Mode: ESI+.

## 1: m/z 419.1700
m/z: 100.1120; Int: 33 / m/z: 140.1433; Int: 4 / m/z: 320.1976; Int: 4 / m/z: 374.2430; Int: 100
Tentative composition C22H27O8+. Another ion of the same compound would help confirm this. Some main peaks are unassigned, so the spectrum may be mixed. It comes off at 6.2 min.

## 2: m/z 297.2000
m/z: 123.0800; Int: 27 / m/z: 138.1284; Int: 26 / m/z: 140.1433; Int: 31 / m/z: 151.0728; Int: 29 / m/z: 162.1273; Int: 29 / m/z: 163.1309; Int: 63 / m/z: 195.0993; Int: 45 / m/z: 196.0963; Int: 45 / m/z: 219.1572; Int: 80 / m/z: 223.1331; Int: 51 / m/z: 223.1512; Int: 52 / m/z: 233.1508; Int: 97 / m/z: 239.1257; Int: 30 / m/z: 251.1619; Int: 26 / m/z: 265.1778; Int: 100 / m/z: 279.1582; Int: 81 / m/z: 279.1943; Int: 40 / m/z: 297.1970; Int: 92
Small ions: 162.1273 C11H16N+, 140.1433 C9H18N+, 138.1284 C9H16N+. Formula: undetermined. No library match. It comes off at 6.1 min.

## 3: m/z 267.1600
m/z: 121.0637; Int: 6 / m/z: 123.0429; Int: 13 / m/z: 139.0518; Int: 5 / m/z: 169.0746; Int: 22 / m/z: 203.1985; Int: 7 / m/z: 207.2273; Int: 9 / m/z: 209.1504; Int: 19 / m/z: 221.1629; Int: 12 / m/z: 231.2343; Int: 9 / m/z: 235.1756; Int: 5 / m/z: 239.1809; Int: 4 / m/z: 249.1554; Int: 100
Ion formula C15H23O4+; adduct and structure open. A better scan would help confirm this. Some main peaks are unassigned, so the spectrum may be mixed. It comes off at 6.1 min.

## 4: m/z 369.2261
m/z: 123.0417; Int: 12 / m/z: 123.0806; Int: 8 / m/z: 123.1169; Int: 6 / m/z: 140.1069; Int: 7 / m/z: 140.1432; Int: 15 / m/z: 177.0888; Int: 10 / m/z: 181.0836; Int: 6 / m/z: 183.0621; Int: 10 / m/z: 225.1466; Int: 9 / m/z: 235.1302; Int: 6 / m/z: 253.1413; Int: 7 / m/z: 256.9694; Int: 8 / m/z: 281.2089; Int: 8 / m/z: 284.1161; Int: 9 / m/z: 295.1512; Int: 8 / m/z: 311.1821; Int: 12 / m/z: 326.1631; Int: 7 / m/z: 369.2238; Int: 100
Small ions: 140.1432 C9H18N+, 123.1169 C9H15+, 123.0806 C8H11O+. Formula: undetermined. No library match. It comes off at 6.3 min.

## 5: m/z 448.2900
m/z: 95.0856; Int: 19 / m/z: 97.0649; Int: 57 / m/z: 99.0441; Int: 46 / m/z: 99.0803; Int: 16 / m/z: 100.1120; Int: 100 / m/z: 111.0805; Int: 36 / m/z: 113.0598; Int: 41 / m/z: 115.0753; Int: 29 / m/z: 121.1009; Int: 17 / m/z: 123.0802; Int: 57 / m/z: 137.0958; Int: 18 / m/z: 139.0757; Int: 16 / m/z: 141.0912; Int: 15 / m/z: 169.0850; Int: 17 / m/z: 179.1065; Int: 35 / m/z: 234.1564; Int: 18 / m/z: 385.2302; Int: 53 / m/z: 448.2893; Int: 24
Tentative composition C22H42NO8+. Confidence 0.79. It comes off at 6.2 min.
Peak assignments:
m/z 448.2893 C22H42NO8+ precursor
m/z 179.1065 C11H15O2+
m/z 169.0850 C9H13O3+
m/z 141.0912 C8H13O2+
m/z 139.0757 C8H11O2+
m/z 137.0958 C9H13O+
m/z 123.0802 C8H11O+
m/z 121.1009 C9H13+
m/z 115.0753 C6H11O2+
m/z 113.0598 C6H9O2+
m/z 111.0805 C7H11O+
m/z 100.1120 C6H14N+
m/z 99.0803 C6H11O+
m/z 99.0441 C5H7O2+
m/z 97.0649 C6H9O+
m/z 95.0856 C7H11+

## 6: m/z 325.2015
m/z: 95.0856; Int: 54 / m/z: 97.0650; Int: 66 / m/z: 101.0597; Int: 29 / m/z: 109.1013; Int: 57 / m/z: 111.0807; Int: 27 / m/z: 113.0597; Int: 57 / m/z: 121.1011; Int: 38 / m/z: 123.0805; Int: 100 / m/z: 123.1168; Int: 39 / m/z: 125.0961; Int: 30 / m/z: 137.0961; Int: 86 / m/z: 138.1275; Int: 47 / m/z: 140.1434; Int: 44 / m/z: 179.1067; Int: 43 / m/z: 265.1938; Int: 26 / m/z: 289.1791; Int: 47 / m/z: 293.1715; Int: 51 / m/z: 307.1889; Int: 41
Small ions: 140.1434 C9H18N+, 138.1275 C9H16N+, 123.1168 C9H15+, 121.1011 C9H13+, 111.0807 C7H11O+, 109.1013 C8H13+, 97.0650 C6H9O+, 95.0856 C7H11+. Formula: undetermined. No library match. It comes off at 6.2 min.

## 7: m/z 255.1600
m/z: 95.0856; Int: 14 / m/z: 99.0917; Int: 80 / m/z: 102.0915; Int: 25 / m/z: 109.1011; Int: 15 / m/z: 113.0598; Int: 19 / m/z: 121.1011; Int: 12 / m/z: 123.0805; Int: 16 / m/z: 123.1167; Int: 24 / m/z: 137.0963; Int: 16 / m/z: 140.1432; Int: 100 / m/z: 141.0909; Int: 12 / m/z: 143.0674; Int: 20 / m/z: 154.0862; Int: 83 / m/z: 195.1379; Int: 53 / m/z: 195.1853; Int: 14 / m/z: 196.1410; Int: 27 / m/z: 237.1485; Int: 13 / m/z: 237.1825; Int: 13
Tentative composition C14H23O4+. The call may need more than this one scan. It comes off at 6.1 min.

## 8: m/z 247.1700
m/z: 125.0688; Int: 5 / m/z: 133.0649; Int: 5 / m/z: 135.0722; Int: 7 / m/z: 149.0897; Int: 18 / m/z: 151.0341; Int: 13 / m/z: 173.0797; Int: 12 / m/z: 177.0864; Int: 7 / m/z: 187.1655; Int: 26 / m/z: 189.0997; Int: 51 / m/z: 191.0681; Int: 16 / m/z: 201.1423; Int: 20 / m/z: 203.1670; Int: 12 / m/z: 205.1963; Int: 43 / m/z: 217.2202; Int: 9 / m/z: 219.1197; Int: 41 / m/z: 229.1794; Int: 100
Tentative composition C16H23O2+. A better scan would help confirm this. Some main peaks are unassigned, so the spectrum may be mixed. It comes off at 6.2 min.

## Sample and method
Source: Homo sapiens
Acquired on: LTQ Orbitrap Velos
Study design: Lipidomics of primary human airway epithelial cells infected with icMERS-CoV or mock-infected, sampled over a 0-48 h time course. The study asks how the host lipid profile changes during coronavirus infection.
Run details: material: primary human airway epithelial cells; treatment: mock infection; time: 36 h; method: lipidomics LC-MS/MS positive mode, HSS T3 column, LTQ Orbitrap Velos
Dataset: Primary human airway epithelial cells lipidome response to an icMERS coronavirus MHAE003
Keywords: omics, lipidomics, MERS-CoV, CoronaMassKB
